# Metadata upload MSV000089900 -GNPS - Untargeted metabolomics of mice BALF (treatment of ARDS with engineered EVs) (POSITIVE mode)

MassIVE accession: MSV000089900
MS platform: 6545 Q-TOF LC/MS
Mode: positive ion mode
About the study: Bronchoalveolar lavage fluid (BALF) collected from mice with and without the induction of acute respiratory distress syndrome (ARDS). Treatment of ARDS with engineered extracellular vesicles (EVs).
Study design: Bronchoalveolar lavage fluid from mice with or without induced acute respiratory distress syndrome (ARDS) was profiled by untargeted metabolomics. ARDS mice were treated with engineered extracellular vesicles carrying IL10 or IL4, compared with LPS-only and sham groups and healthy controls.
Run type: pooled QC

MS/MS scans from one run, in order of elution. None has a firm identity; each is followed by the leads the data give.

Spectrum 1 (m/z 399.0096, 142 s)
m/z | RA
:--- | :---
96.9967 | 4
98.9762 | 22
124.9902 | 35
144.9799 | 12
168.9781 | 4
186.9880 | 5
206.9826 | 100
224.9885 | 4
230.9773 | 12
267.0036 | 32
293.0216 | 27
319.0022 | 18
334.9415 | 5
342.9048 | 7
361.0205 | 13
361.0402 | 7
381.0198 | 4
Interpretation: Candidate ion formulas, none certain: C11H16N2O8PS2+, score 0.10.

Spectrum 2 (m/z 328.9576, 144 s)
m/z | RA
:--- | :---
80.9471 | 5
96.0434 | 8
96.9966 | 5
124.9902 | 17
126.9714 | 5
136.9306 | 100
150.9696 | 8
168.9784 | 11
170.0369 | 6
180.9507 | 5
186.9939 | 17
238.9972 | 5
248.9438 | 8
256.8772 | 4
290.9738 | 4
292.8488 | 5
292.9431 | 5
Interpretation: Likely inorganic or metal-containing ion. This scan alone may not settle the call. Estimated probability 0.77.

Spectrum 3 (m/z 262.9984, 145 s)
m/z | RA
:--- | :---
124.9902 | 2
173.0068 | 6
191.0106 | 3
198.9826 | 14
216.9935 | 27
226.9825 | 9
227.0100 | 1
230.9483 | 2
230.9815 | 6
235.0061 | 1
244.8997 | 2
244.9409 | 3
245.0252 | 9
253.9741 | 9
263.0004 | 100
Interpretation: Neutral losses: CH2O2 to 216.9935, CH2O2 + H2O to 198.9826.

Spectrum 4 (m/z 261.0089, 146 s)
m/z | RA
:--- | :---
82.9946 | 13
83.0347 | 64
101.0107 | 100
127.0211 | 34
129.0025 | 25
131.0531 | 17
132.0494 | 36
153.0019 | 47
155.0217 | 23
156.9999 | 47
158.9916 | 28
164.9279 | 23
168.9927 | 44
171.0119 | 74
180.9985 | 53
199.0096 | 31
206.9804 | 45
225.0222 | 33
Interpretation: Unassigned.

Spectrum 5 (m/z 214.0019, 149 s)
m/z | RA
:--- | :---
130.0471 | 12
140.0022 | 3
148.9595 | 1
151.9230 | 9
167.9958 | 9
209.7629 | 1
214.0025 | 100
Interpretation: Neutral losses: CH2O2 to 167.9958, C2H2O3 to 140.0022.

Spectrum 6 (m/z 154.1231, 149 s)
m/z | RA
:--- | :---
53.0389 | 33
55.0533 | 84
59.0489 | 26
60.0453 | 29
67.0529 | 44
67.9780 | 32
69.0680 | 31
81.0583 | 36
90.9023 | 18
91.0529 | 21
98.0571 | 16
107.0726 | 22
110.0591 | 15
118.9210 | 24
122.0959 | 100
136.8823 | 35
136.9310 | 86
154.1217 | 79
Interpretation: Neutral losses: CH4O to 122.0959. Assigned ions: 122.0959 C8H12N+, 67.0529 C5H7+, 60.0453 C2H6NO+, 59.0489 C3H7O+, 55.0533 C4H7+, 53.0389 C4H5+. Ion C9H16NO+, likely [M+H]+ of C9H15NO; structure open. Estimated probability 0.73.
Possible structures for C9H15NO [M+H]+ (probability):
supinidine methyl ether, COCC1=CCN2CCCC12 (0.14)
CC1(C)CC2CCCC2=[N+]1[O-] (0.04)
COCC1CCN2CC=CC12 (in silico) (0.04)
Euphococcinine, CC12CCCC(CC(=O)C1)N2 (0.03)
none of these (0.75)

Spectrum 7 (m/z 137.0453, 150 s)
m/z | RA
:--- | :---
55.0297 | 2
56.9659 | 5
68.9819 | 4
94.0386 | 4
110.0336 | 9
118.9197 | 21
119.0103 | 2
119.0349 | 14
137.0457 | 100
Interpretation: Neutral losses: H2O to 119.0349, HCN to 110.0336, HNCO to 94.0386. Fragment formulas: 119.0349 C5H3N4+, 110.0336 C4H4N3O+. Ion C5H5N4O+, likely [M+H]+ of C5H4N4O; structure open. Likely class: Imidazopyrimidines. Estimated probability 0.98.
Possible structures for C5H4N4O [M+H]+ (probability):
Hypoxanthine, Oc1ncnc2nc[nH]c12 (0.24)
Allopurinol, Oc1ncnc2n[nH]cc12 (0.16)
3H-[1,2,4]triazolo[1,5-c]pyrimidin-7-one, O=c1cc2nc[nH]n2cn1 (0.08)
8H-purin-2-ol, Oc1ncc2c(n1)=NCN=2 (0.07)
none of these (0.45)

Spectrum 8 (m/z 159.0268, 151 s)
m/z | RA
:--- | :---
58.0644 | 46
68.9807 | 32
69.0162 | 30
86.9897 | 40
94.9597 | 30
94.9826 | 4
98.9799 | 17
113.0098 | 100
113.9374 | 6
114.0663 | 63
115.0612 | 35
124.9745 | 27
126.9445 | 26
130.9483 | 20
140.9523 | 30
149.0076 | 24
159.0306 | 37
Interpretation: Ion formula probably C5H4N4NaO+. This ion alone may not settle the call. Some main peaks are unassigned, so the spectrum may be mixed.

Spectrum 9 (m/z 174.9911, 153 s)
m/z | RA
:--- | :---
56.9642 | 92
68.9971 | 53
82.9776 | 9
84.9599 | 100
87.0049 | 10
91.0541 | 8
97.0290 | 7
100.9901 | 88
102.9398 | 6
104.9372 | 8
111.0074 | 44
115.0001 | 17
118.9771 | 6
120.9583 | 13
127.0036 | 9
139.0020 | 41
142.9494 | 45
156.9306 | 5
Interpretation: Neutral losses: 3 H2O to 120.9583, C2H2O3 to 100.9901.

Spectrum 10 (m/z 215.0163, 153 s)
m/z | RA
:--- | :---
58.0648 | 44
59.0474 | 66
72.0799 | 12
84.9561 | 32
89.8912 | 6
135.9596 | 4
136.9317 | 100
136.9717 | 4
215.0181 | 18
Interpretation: Likely inorganic or metal-containing ion. This scan alone may not settle the call. Estimated probability 0.77.

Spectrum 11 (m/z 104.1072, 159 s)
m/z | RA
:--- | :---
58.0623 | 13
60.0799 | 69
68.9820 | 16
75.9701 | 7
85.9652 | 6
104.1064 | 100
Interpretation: Ion formula C5H14NO+; adduct and structure open. This scan alone may not settle the call. Estimated probability 0.95.

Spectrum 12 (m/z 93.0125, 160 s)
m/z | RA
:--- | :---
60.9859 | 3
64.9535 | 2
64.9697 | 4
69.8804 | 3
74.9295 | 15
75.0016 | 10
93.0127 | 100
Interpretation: Likely inorganic or metal-containing ion. Estimated probability 0.80.

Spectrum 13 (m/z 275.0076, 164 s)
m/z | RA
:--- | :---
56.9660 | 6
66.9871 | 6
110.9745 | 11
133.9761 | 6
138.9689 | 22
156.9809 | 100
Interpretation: Likely inorganic or metal-containing ion. Estimated probability 0.80.

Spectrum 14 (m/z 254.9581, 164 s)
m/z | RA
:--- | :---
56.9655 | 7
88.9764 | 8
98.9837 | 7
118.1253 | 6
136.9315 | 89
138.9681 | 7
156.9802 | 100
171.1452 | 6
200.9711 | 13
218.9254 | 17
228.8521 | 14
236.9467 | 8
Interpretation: Likely inorganic or metal-containing ion. Estimated probability 0.80.

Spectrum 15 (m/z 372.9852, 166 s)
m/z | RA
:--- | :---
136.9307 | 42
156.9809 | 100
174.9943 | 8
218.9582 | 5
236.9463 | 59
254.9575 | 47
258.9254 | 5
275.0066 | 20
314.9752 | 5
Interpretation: Likely inorganic or metal-containing ion. Estimated probability 0.80.

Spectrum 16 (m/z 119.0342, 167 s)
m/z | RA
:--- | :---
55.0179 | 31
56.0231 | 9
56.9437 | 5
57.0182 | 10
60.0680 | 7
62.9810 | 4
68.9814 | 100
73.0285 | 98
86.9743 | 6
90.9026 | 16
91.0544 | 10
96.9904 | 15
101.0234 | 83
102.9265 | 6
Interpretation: Neutral losses: H2O to 101.0234, CH2O2 to 73.0285, CH2O2 + H2O to 55.0179. Ion formula C4H7O4+; adduct and structure open. This scan alone may not settle the call. Estimated probability 0.98.

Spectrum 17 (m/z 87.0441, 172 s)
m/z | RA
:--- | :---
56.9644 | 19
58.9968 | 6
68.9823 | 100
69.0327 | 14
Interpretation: Neutral losses: H2O to 69.0327. Ion C4H7O2+, likely [M+H]+ of C4H6O2; structure open. Some main peaks are unassigned, so the spectrum may be mixed.

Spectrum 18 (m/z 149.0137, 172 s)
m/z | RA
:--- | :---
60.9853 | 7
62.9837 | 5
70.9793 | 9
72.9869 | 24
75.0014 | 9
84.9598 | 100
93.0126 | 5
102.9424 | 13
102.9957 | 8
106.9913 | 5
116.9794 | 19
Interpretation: Likely inorganic or metal-containing ion. Estimated probability 0.80.

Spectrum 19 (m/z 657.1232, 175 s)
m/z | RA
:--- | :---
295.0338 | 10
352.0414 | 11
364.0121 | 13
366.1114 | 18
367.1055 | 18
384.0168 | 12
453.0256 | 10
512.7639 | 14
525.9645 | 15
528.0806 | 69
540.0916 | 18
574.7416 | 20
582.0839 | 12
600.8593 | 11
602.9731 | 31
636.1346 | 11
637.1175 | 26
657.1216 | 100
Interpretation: Neutral losses: HF to 637.1175, C5H7NO3 to 528.0806.

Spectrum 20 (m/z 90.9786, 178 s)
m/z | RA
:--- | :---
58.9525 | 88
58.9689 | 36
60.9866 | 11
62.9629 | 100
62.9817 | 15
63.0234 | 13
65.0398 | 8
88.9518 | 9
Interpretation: Likely inorganic or metal-containing ion. Estimated probability 0.80.

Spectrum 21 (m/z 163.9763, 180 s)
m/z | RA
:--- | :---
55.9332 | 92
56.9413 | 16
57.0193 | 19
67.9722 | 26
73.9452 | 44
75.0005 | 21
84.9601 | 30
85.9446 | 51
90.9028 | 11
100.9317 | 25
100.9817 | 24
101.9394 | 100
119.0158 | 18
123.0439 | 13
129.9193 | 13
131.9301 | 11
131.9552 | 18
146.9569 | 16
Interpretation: Likely inorganic or metal-containing ion. This scan alone may not settle the call. Estimated probability 0.78.

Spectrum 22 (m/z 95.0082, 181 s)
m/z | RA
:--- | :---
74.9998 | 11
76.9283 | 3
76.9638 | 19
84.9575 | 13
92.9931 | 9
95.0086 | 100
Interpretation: Likely inorganic or metal-containing ion. Estimated probability 0.80.

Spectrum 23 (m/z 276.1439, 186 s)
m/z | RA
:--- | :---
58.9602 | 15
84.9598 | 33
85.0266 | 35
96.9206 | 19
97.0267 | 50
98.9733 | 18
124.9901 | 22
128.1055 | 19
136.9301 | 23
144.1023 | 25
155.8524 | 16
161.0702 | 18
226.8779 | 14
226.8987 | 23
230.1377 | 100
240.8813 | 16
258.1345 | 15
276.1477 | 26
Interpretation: Neutral losses: CH2O2 to 230.1377, C5H8O4 to 144.1023. Fragments: 258.1345 C12H20NO5+, 230.1377 C11H20NO4+, 144.1023 C7H14NO2+, 128.1055 C7H14NO+. Ion formula probably C12H22NO6+. Some main peaks are unassigned, so the spectrum may be mixed.

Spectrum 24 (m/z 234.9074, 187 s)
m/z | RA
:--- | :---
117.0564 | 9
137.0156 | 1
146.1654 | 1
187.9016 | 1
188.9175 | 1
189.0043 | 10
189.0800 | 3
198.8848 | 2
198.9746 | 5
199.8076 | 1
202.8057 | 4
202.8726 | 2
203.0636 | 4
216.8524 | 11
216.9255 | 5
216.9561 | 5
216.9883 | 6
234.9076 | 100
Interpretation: Neutral losses: 2 H2O to 198.8848.

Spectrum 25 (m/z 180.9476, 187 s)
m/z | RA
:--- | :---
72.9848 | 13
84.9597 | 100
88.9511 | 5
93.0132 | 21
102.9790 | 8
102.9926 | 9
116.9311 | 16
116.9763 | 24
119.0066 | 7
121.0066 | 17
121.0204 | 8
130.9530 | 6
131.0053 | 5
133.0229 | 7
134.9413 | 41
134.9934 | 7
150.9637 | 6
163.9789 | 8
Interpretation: Likely inorganic or metal-containing ion. Estimated probability 0.80.
